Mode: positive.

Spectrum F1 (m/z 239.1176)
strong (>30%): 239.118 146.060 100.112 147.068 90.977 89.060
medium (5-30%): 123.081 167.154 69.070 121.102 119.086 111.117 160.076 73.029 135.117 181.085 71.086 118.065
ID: Ion formula probably C15H15N2O+. The call may need more than this one scan. Retention time: 5.5 min.

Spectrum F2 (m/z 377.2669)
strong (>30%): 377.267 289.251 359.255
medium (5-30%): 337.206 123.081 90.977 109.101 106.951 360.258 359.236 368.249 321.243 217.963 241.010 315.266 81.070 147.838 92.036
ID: C21H38NaO4+; most likely C21H38O4 as [M+Na]+. No structure assigned. Retention time: 5.5 min.

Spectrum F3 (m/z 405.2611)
strong (>30%): 405.261 [C22H38NaO5+ (precursor)] 109.101 [C8H13+] 245.226 [C18H29+] 67.055 [C5H7+] 229.143 [C12H21O4+] 81.070 [C6H9+] 95.086 [C7H11+] 263.237 [C18H31O+]
medium (5-30%): 83.086 [C6H11+] 339.190 147.117 [C11H15+] 111.081 [C7H11O+] 93.070 [C7H9+] 161.133 [C12H17+] 107.086 [C8H11+] 133.102 [C10H13+] 119.086 [C9H11+] 121.102 [C9H13+]
ID: Ion formula probably C22H38NaO5+. This ion alone may not settle the call. (p = 0.83). Retention time: 5.5 min.

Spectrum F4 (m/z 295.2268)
strong (>30%): 111.081 [C7H11O+] 90.977 277.216 [C18H29O2+ (H2O lost)] 55.018 [C3H3O+]
medium (5-30%): 133.102 [C10H13+] 221.117 83.086 [C6H11+] 158.964 81.070 [C6H9+] 95.086 [C7H11+] 55.055 [C4H7+] 67.055 [C5H7+] 278.220 161.096 [C11H13O+] 121.101 [C9H13+] 149.133 [C11H17+] 109.102 [C8H13+] 57.070 [C4H9+]
ID: Tentatively the lipid FA 18:3;O (C18H30O3, [M+H]+). (p = 0.52). Retention time: 5.5 min.

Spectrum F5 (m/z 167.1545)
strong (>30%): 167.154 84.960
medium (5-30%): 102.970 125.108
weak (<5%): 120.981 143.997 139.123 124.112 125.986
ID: Ion formula probably C10H19N2+. The call may need more than this one scan. Retention time: 5.5 min.

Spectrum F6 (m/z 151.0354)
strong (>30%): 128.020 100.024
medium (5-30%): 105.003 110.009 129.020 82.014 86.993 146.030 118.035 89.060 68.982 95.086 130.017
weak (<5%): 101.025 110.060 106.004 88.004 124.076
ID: Likely magnesium adduct ion: MgC5H7N2O2+. (p = 0.79). Retention time: 5.5 min.

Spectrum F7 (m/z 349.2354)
strong (>30%): 349.235 [C19H34NaO4+ (precursor)] 291.230 [C17H32NaO2+ (C2H2O2 lost)]
medium (5-30%): 259.206 [C18H27O+ (CH7NaO3 lost)] 133.102 [C10H13+] 123.081 [C8H11O+] 90.977 93.070 [C7H9+] 82.945 292.233 135.117 [C10H15+] 121.101 [C9H13+] 147.117 [C11H15+] 95.086 [C7H11+] 81.070 [C6H9+] 241.196 [C18H25+] 149.133 [C11H17+] 119.086 [C9H11+]
weak (<5%): 107.086 [C8H11+]
ID: Ion formula probably C19H34NaO4+. This ion alone may not settle the call. (p = 0.59). Retention time: 5.5 min.

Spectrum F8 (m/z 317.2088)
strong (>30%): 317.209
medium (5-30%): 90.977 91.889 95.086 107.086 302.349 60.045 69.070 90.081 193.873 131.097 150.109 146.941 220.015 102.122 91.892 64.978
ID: Ion formula C18H30NaO3+; adduct and structure open. This ion alone may not settle the call. Retention time: 5.5 min.

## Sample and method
Species: Mus musculus
Acquired on: Q Exactive
Sample: material: feces; treatment: mono-colonized with Ruminococcus gnavus
Study: Mono-Colonized GF Reporter Mice
